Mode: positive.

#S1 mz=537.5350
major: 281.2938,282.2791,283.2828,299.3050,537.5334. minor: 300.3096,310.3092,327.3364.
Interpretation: [M+H]+ of C34H68N2O2; a weak lead is N-[2-(hexadecanoylamino)ethyl]hexadecanamide, CCCCCCCCCCCCCCCC(=O)NCCNC(=O)CCCCCCCCCCCCCCC or something close to it. Class: Fatty Acyls. (p = 0.67). RT = 446 s.
Peaks: 537.5334 C34H69N2O2+ (precursor); 299.3050 C18H39N2O+; 282.2791 C18H36NO+; 281.2938 C18H37N2+
Chance of each structure for C34H68N2O2 [M+H]+: N-[2-(hexadecanoylamino)ethyl]hexadecanamide, CCCCCCCCCCCCCCCC(=O)NCCNC(=O)CCCCCCCCCCCCCCC (0.67); none of these (0.33)

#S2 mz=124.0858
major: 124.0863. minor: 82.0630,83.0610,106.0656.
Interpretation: Ion formula probably C6H10N3+. A better scan would help confirm this. RT = 488 s

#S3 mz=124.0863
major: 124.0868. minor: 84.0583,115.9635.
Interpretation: The ion is C6H10N3+. A better scan would help confirm this. RT = 487 s

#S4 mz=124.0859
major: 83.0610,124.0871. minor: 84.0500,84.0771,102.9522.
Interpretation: The ion is C6H10N3+. A better scan would help confirm this. (p = 0.96). RT = 483 s.
Peaks: 124.0871 C6H10N3+ (precursor); 83.0610 C4H7N2+ (C2H3N lost)

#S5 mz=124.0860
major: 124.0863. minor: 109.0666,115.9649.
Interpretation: Ion formula probably C6H10N3+. A better scan would help confirm this. RT = 490 s

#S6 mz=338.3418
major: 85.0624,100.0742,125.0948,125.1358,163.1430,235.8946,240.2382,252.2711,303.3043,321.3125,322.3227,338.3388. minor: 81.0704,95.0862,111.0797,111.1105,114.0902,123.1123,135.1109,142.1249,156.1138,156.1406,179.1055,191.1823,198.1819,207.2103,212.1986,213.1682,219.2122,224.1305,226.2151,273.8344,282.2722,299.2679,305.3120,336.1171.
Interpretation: Probably FA 22:1 amide, C22H43NO, as [M+H]+. RT = 464 s

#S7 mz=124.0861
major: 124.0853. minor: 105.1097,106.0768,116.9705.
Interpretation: Ion formula probably C6H10N3+. RT = 486 s

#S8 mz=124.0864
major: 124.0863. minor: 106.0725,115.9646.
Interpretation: Ion formula probably C6H10N3+. A better scan would help confirm this. RT = 481 s

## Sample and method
Source given for the study: Homo sapiens
Instrument: maXis
This injection: setting: aerobic; medium: brain heart infusion broth; method: C18 reverse phase, positive ESI, maXis Impact HD; material: culture supernatant; strain: Lactobacillus crispatus EX533959VC04; extract: SPE, 100% methanol elution
Study: HMP cultures full set
MassIVE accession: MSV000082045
